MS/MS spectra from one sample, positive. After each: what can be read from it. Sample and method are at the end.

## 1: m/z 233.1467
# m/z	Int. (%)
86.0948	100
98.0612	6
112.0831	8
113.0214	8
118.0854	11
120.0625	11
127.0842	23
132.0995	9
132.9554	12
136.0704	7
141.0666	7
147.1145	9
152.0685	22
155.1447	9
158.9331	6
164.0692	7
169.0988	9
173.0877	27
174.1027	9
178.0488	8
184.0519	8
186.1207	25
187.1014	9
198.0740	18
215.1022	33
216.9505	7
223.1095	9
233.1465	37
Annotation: Ion formula probably C10H21N2O4+. This scan alone may not settle the call. Observed at 32 s.

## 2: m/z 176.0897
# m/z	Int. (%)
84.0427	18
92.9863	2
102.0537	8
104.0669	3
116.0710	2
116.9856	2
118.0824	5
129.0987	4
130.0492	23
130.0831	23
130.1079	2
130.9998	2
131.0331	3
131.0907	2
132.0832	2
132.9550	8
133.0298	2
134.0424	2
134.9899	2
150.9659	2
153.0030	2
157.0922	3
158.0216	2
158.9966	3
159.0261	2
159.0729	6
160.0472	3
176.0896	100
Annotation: Ion formula C7H14NO4+; adduct and structure open. This scan alone may not settle the call. Observed at 37 s.

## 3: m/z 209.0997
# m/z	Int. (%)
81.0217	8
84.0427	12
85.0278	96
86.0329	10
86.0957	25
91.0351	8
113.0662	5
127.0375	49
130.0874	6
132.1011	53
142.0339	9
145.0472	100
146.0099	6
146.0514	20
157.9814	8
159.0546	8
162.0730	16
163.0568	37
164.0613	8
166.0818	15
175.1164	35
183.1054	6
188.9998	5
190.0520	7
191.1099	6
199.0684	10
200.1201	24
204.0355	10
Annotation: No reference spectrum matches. Formula: undetermined. Losses from the precursor: C2H6O to 163.0568. Low-mass fragments fit 86.0957 C5H12N+. Commonly read as 86.0957 (leucine or isoleucine immonium), though other structures fit. Observed at 36 s.

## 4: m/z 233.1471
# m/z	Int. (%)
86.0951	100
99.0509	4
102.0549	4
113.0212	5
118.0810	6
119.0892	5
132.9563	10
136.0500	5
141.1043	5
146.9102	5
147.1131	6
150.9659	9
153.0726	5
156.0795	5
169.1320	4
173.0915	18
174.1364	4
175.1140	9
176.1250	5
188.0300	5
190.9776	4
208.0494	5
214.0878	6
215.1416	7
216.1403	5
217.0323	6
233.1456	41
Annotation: Ion C10H21N2O4+, likely [M+H]+ of C10H20N2O4; structure open. Likely class: Carboxylic acids and derivatives. This scan alone may not settle the call. (p = 0.76). Observed at 35 s.
Peaks:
  173.0915: C7H13N2O3+ (loss of C3H8O)
  169.1320: C9H17N2O+ (loss of CH2O2 + H2O)
  147.1131: C6H15N2O2+ (loss of C4H6O2)
  102.0549: C4H8NO2+
  86.0951: C5H12N+

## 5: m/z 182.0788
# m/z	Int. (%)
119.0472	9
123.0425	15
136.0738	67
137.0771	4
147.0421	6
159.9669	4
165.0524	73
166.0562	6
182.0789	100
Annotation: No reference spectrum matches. Formula candidates: C7H13NNaO3+ (score 0.35, explains 69%). Losses from the precursor: NH3 to 165.0524, CH2O2 to 136.0738. Observed at 34 s.

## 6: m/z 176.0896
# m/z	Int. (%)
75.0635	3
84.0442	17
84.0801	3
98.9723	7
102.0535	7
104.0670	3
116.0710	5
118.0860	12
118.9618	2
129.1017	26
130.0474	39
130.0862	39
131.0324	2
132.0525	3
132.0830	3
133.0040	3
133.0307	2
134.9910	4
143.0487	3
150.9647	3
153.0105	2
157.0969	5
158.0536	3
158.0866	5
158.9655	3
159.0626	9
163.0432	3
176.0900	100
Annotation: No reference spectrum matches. Formula: undetermined. Losses from the precursor: NH3 to 159.0626, C2H6O to 130.0474. Low-mass fragments fit 118.0860 C5H12NO2+, 102.0535 C4H8NO2+, 84.0801 C5H10N+. Observed at 36 s.

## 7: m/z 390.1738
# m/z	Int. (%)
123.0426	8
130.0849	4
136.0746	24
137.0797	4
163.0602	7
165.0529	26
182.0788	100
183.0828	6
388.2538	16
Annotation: Ion formula probably C17H28NO9+. (p = 0.56). Observed at 32 s.
Peaks:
  165.0529: C9H9O3+
  163.0602: C6H11O5+
  136.0746: C8H10NO+
  130.0849: C6H12NO2+
  123.0426: C7H7O2+

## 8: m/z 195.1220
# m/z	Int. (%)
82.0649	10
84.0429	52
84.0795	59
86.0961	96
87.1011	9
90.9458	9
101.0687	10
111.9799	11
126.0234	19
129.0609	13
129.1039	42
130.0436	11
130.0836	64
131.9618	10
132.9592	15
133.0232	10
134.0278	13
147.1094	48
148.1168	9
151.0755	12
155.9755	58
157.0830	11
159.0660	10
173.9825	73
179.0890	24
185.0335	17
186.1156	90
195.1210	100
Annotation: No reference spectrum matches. Formula: undetermined. Low-mass fragments fit 86.0961 C5H12N+, 84.0795 C5H10N+. Commonly read as 86.0961 (leucine or isoleucine immonium), 84.0795 (lysine or pipecolate immonium), though other structures fit. Observed at 35 s.

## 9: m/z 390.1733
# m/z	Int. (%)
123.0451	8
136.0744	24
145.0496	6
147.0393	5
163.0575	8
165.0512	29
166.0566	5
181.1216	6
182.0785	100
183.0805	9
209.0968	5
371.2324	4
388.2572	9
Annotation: Ion formula probably C17H28NO9+. (p = 0.56). Observed at 31 s.
Peaks:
  209.0968: C15H13O+
  181.1216: C11H17O2+
  145.0496: C6H9O4+
  136.0744: C8H10NO+
  123.0451: C7H7O2+

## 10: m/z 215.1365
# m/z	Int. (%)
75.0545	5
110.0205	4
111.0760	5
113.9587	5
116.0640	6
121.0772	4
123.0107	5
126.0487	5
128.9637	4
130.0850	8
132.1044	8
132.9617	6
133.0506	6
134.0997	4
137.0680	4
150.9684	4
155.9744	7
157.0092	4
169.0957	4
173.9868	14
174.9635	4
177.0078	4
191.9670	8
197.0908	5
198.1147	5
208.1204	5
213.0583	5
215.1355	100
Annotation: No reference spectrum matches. Formula: undetermined. Losses from the precursor: C2H6O to 169.0957. Low-mass fragments fit 75.0545 C2H7N2O+. Observed at 35 s.

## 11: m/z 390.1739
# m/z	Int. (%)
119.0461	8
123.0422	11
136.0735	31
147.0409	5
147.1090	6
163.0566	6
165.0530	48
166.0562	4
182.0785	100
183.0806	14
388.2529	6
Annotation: Ion formula probably C17H28NO9+. (p = 0.56). Observed at 34 s.
Peaks:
  165.0530: C9H9O3+
  123.0422: C7H7O2+

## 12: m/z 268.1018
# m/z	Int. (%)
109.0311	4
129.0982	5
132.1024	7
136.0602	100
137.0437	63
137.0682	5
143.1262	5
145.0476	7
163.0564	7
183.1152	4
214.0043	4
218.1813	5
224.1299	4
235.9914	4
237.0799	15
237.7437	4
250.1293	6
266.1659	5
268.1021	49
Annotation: [M+H]+ of C10H13N5O4; best candidate, uncertain: Adenosine, Nc1ncnc2c1ncn2C1OC(CO)C(O)C1O. This scan alone may not settle the call. (p = 0.55). Observed at 36 s.
Chance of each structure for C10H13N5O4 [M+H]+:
  55% Adenosine, Nc1ncnc2c1ncn2C1OC(CO)C(O)C1O
  45% other

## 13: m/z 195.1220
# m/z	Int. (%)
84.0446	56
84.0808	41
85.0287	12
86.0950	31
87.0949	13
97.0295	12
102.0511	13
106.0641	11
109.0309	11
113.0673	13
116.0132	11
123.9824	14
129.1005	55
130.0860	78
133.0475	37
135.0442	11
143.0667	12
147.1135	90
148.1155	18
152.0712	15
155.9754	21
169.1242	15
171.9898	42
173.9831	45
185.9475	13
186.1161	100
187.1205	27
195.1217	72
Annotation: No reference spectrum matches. Formula: undetermined. Low-mass fragments fit 86.0950 C5H12N+, 84.0808 C5H10N+, 84.0446 C4H6NO+. Commonly read as 86.0950 (leucine or isoleucine immonium), 84.0808 (lysine or pipecolate immonium), 84.0446 (glutamate or glutamine fragment), though other structures fit. Observed at 34 s.

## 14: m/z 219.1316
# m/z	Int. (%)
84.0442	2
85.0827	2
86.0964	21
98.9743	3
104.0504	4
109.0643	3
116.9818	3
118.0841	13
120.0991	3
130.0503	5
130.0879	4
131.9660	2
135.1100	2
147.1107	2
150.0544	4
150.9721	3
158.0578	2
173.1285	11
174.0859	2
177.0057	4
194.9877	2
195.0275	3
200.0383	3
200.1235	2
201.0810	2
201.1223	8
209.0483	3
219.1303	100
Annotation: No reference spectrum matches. Formula: undetermined. Losses from the precursor: H2O to 201.1223. Low-mass fragments fit 86.0964 C5H12N+. Commonly read as 86.0964 (leucine or isoleucine immonium), though other structures fit. Observed at 34 s.

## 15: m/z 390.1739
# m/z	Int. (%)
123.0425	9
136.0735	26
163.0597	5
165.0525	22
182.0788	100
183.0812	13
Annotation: Ion formula probably C17H28NO9+. (p = 0.56). Observed at 35 s.
Peaks:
  163.0597: C6H11O5+
  123.0425: C7H7O2+

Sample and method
Organism: Mus musculus
Acquired on: maXis
Preparation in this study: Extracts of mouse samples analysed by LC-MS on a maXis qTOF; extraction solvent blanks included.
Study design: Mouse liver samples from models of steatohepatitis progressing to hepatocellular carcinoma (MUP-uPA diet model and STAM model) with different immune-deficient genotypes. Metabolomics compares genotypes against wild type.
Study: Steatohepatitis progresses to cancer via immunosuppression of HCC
Keywords: HCC, NAFLD, NASH
MassIVE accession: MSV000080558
